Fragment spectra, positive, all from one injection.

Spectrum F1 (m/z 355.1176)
peak_list = [(137.059,100,"C8H9O2+"),(177.089,70),(145.064,23,"C10H9O+"),(95.084,21),(57.069,20,"C4H9+"),(163.075,16,"C10H11O2+"),(341.295,11),(179.074,10),(81.067,9),(109.101,9,"C8H13+"),(70.063,9),(83.083,8),(67.053,6,"C5H7+"),(121.103,6),(85.097,6),(271.136,6),(71.085,6,"C5H11+"),(178.090,6),(135.112,6),(146.070,6),(86.094,5),(69.069,5,"C5H9+")]
Tentative composition C20H19O6+. Estimated probability 0.87. RT 41 s.

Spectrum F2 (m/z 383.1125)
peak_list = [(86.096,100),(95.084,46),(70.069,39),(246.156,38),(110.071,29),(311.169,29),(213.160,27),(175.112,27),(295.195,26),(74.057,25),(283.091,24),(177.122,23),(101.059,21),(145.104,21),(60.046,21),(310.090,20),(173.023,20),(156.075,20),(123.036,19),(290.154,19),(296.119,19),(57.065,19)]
Low-mass fragments fit 86.096 C5H12N+. RT 18 s.

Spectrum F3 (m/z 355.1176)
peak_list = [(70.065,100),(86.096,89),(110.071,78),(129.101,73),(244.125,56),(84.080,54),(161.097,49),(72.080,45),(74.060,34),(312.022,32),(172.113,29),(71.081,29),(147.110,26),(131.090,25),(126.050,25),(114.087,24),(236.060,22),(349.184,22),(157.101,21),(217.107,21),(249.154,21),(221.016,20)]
Low-mass fragments fit 157.101 C12H13+, 86.096 C5H12N+, 84.080 C5H10N+, 74.060 C3H8NO+, 72.080 C4H10N+, 70.065 C4H8N+. RT 20 s.

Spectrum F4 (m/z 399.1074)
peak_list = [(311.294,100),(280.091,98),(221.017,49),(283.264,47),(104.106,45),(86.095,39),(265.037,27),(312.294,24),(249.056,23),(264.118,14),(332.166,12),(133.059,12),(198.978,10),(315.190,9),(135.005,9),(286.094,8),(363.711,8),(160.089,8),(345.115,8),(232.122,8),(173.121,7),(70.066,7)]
Low-mass fragments fit 104.106 C5H14NO+, 86.095 C5H12N+, 70.066 C4H8N+. RT 22 s.

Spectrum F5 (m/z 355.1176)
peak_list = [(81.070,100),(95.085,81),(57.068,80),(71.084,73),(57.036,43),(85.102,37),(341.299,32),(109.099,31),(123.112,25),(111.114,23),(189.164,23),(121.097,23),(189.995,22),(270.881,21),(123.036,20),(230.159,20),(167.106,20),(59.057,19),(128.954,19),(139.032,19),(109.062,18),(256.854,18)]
Tentative composition C20H19O6+. Some main peaks are unassigned, so the spectrum may be mixed. RT 16 s.

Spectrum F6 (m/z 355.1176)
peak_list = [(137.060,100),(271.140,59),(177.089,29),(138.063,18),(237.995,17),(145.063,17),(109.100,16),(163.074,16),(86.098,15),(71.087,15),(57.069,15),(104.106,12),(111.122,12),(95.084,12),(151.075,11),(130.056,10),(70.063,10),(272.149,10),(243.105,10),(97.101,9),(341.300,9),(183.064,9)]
Low-mass fragments fit 104.106 C5H14NO+, 97.101 C7H13+, 57.069 C4H9+. RT 34 s.

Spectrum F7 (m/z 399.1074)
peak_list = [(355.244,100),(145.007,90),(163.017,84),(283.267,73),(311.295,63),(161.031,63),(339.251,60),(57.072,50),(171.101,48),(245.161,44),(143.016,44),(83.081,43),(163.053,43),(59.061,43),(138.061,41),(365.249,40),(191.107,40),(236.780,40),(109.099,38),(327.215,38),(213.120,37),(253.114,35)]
Low-mass fragments fit 59.061 C2H7N2+. RT 12 s.

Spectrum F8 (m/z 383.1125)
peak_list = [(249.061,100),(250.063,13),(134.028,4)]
Unassigned. RT 21 s.

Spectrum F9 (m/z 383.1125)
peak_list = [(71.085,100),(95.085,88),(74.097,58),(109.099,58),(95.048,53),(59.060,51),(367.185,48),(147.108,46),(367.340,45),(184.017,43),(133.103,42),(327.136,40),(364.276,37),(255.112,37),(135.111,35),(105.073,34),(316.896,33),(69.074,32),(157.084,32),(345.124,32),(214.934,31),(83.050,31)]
Low-mass fragments fit 95.085 C7H11+, 74.097 C4H12N+, 71.085 C5H11+, 59.060 C2H7N2+. RT 11 s.

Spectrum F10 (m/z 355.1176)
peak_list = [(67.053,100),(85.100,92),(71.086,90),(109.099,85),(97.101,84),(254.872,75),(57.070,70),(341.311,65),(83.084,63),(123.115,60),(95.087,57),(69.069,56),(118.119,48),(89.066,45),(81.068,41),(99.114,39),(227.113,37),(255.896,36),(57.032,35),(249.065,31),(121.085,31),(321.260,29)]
Low-mass fragments fit 121.085 C5H13O3+, 97.101 C7H13+, 71.086 C5H11+, 57.070 C4H9+. RT 6 s.

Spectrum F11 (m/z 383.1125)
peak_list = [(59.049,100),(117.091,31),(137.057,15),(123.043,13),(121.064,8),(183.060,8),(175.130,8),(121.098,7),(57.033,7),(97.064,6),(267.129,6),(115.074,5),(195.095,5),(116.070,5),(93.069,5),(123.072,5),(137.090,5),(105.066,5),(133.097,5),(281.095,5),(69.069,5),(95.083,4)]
Low-mass fragments fit 117.091 C6H13O2+, 116.070 C5H10NO2+, 59.049 C3H7O+, 57.033 C3H5O+. RT 39 s.

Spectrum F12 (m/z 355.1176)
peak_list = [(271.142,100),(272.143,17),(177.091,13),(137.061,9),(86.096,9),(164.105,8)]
Tentative composition C20H19O6+. This scan alone may not settle the call. Some main peaks are unassigned, so the spectrum may be mixed. RT 27 s.

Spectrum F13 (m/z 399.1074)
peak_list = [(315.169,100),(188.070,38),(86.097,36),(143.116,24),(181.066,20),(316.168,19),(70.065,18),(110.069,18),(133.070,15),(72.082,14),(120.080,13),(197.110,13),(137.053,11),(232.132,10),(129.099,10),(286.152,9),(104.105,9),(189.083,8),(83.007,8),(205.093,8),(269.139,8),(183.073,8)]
Low-mass fragments fit 120.080 C8H10N+, 86.097 C5H12N+, 70.065 C4H8N+. RT 26 s.

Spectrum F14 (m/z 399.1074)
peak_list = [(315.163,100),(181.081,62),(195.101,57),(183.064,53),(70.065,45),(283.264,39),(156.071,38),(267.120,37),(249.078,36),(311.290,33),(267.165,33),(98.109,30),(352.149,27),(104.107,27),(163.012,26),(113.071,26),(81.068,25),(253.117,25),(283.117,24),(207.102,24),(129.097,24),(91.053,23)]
Low-mass fragments fit 113.071 C5H9N2O+, 104.107 C5H14NO+, 70.065 C4H8N+. RT 29 s.

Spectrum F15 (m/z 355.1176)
peak_list = [(137.060,100,"C8H9O2+"),(177.090,37,"C11H13O2+"),(145.062,26),(271.138,24),(57.070,22,"C4H9+"),(95.083,16),(163.077,15),(71.083,15),(81.066,11),(131.046,10),(83.084,10,"C6H11+"),(111.044,9,"C6H7O2+"),(107.086,9),(137.128,8),(97.066,8),(111.075,8),(129.101,8),(67.054,8,"C5H7+"),(188.100,7),(237.993,7),(188.068,7),(164.078,7)]
Tentative composition C20H19O6+. Estimated probability 0.81. RT 37 s.

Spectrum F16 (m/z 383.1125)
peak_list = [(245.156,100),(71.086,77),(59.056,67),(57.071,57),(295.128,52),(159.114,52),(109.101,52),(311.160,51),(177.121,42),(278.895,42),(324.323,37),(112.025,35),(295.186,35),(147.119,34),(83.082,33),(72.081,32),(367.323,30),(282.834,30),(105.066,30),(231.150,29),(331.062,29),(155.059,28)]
Low-mass fragments fit 109.101 C8H13+, 105.066 C3H9N2O2+, 72.081 C4H10N+, 71.086 C5H11+, 57.071 C4H9+. RT 7 s.

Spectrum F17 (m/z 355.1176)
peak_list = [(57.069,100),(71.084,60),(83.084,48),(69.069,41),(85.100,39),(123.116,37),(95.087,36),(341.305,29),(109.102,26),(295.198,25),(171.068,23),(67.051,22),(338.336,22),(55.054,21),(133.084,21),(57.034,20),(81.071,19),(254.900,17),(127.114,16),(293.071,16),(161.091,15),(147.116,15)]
Tentative composition C20H19O6+. Some main peaks are unassigned, so the spectrum may be mixed. RT 13 s.

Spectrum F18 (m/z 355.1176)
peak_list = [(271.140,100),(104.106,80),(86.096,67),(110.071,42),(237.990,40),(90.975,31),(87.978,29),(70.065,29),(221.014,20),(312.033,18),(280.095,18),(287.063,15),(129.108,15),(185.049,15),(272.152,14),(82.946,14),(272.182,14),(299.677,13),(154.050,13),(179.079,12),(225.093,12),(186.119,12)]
Low-mass fragments fit 154.050 C7H8NO3+, 110.071 C5H8N3+, 104.106 C5H14NO+, 86.096 C5H12N+, 70.065 C4H8N+. RT 23 s.

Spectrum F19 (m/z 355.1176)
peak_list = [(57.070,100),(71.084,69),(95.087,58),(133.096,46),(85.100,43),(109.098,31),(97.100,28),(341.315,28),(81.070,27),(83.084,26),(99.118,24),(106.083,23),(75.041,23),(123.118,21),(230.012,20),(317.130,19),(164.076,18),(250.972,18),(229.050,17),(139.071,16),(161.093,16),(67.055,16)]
Tentative composition C20H19O6+. Some main peaks are unassigned, so the spectrum may be mixed. RT 9 s.

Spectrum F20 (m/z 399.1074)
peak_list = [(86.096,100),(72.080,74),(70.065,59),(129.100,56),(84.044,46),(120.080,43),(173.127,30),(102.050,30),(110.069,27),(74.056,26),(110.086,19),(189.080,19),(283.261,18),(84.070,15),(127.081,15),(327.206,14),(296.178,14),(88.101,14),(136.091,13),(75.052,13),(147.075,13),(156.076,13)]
Low-mass fragments fit 120.080 C8H10N+, 86.096 C5H12N+, 84.044 C4H6NO+, 72.080 C4H10N+, 70.065 C4H8N+. RT 19 s.

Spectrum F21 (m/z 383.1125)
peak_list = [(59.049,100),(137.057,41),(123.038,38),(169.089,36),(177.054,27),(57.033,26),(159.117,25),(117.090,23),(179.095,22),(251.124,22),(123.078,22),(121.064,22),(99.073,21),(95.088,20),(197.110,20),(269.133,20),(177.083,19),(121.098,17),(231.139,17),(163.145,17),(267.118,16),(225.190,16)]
Low-mass fragments fit 159.117 C12H15+, 59.049 C3H7O+, 57.033 C3H5O+. RT 42 s.

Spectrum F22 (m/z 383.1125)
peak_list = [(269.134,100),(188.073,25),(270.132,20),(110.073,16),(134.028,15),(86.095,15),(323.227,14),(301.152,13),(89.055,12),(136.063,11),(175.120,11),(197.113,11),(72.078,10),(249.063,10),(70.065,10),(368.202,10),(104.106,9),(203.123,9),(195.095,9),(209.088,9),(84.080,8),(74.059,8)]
Low-mass fragments fit 104.106 C5H14NO+, 84.080 C5H10N+, 74.059 C3H8NO+, 70.065 C4H8N+. Ranked ion formulas (unconfirmed): C19H19ClF3N2O+ (score 0.43, explains 73%). RT 25 s.

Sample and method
Sample origin: Homo sapiens
Acquired on: 6520 Quadrupole Time-of-Flight LC/MS
Preparation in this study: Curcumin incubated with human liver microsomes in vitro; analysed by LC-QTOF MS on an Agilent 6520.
Study design: In vitro metabolism of curcumin by human liver microsomes, analysed by LC-MS to detect curcumin metabolites.
Sample metadata: setting: in vitro incubation; material: human liver microsomes; treatment: curcumin
Title: curcumin metabolite by human liver microsomes in vitro
Repository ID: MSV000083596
